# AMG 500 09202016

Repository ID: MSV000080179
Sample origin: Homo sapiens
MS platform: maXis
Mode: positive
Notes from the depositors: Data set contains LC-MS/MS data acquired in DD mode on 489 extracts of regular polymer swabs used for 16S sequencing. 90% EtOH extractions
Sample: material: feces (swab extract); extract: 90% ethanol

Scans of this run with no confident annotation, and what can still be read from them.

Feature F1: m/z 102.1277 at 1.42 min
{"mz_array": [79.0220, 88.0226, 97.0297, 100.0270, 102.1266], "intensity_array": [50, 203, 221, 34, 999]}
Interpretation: Ion formula probably C6H16N+. A better scan would help confirm this.

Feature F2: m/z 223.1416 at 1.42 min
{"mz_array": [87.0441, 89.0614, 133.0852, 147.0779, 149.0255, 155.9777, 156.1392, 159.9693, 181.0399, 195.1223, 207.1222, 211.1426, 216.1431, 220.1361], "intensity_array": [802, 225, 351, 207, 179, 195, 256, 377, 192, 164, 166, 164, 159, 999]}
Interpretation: Ion formula probably C10H20N2NaO2+. Another ion of the same compound would help confirm this. Much of the strong signal is not assigned to this ion.

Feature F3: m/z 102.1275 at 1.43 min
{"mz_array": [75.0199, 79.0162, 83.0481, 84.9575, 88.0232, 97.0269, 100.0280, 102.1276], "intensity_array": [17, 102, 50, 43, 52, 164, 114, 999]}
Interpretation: Ion formula probably C6H16N+. A better scan would help confirm this.

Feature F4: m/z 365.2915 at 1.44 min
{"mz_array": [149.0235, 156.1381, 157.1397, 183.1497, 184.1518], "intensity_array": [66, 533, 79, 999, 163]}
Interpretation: Ion formula probably C20H37N4O2+. Another ion of the same compound would help confirm this.
Fragment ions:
183.1497 = C10H19N2O+
156.1381 = C9H18NO+

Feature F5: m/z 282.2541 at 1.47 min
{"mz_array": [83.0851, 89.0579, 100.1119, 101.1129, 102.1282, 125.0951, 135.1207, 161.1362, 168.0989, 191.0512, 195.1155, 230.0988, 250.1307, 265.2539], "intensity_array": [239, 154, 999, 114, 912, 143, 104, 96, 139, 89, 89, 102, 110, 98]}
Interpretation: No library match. Candidate ion formulas, none certain: C16H32N3O+, score 0.41. By mass alone: 102.1282 C6H16N+, 100.1119 C6H14N+, 83.0851 C6H11+.

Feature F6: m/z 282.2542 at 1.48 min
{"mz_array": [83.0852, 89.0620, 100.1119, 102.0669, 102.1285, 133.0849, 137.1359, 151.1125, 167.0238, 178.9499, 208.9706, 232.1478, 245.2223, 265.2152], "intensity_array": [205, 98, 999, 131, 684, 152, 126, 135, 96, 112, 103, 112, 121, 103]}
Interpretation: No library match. Formula: undetermined. By mass alone: 100.1119 C6H14N+, 83.0852 C6H11+.

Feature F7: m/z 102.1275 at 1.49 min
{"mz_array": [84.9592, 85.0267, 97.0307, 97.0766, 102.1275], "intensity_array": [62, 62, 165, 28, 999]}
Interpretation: Ion formula probably C6H16N+. A better scan would help confirm this.

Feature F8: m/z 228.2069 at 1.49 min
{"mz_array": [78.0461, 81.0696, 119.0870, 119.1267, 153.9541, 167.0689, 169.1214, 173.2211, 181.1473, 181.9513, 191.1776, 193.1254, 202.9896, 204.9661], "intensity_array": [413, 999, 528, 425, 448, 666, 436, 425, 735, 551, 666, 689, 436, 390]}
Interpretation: Ion formula probably C12H26N3O+. Another ion of the same compound would help confirm this. Much of the strong signal is not assigned to this ion.

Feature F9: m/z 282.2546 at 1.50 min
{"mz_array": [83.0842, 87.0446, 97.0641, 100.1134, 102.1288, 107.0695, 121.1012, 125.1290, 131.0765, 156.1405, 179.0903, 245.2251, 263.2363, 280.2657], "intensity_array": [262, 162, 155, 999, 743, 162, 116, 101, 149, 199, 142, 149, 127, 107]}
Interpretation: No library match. Formula: undetermined. By mass alone: 121.1012 C9H13+.

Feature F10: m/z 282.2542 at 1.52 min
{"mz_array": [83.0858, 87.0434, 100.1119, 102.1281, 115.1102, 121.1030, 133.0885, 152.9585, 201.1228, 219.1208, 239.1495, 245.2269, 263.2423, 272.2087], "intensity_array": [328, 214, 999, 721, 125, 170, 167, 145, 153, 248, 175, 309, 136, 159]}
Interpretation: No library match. Candidate ion formulas, none certain: C16H32N3O+, score 0.13. By mass alone: 102.1281 C6H16N+, 100.1119 C6H14N+, 83.0858 C6H11+.

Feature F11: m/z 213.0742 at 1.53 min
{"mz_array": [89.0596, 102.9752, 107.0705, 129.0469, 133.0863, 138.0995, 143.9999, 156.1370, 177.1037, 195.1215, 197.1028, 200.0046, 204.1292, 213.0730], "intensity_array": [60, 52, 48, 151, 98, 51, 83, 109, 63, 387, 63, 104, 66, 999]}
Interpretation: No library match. Formula: undetermined. By mass alone: 133.0863 C6H13O3+, 107.0705 C4H11O3+, 89.0596 C4H9O2+.

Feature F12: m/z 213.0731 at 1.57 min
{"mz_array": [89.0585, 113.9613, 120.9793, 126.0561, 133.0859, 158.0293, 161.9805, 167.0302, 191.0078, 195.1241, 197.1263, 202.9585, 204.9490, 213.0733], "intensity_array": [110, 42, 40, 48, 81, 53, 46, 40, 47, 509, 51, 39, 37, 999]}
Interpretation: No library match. Formula: undetermined. By mass alone: 133.0859 C6H13O3+.

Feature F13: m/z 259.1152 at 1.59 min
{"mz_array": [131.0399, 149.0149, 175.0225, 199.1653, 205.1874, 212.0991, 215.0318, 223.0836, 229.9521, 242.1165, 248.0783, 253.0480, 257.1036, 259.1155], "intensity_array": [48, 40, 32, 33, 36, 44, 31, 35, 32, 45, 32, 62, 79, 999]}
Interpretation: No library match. Formula: undetermined.

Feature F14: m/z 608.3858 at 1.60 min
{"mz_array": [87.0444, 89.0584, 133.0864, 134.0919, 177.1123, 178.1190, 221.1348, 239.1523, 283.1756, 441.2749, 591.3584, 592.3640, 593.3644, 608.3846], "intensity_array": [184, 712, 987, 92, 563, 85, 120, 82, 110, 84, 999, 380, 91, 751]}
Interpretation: [M+NH4]+ of C26H54O14, probably HO-PEG13-OH, OCCOCCOCCOCCOCCOCCOCCOCCOCCOCCOCCOCCOCCO. Likely class: Organooxygen compounds.
Fragment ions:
608.3846 = C26H58NO14+ precursor
591.3584 = C26H55O14+ loss of NH3
283.1756 = C12H27O7+ (piece *OCCOCCOCCOCCOCCOCCO)
177.1123 = C8H17O4+ (piece *CCOCCOCCOCCO)
133.0864 = C6H13O3+ (piece *CCOCCOCCO)
87.0444 = C4H7O2+
Chance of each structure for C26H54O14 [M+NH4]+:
HO-PEG13-OH, OCCOCCOCCOCCOCCOCCOCCOCCOCCOCCOCCOCCOCCO (0.85)
other (0.15)

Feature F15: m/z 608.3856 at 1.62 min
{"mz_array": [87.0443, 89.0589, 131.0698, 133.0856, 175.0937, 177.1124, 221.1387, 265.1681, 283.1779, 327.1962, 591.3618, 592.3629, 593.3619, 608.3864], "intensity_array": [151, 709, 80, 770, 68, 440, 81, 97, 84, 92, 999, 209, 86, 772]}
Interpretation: The ion is C26H58NO14+. Likely class: Organooxygen compounds.
Fragment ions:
608.3864 = C26H58NO14+ precursor
327.1962 = C21H27O3+
221.1387 = C10H21O5+
177.1124 = C8H17O4+
133.0856 = C6H13O3+
131.0698 = C6H11O3+
89.0589 = C4H9O2+
87.0443 = C4H7O2+
